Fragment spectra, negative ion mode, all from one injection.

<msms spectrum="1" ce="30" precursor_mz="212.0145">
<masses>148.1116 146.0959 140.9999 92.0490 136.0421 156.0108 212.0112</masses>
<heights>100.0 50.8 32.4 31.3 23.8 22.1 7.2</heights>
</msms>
No confident formula. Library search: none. The spectrum may be mixed. RT 11.0 min.

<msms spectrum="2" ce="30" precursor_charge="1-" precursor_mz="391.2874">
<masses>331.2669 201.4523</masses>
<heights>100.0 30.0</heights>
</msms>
Best ion formula, uncertain: C24H39O4-. This scan alone may not settle the call. RT 11.0 min.

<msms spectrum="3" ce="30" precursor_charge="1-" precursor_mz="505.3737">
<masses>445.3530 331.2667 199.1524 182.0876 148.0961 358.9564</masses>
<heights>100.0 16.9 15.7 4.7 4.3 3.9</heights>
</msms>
Best ion formula, uncertain: C27H53O8-. This scan alone may not settle the call. RT 11.1 min.

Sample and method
Organism: Homo sapiens
Mass spectrometer: Thermo Q Exactive Plus Orbitrap
Material: jejunum lumen supernatant
Method: CSH, negative mode
Time: time point 1
This injection: factor: Time point 1
Study: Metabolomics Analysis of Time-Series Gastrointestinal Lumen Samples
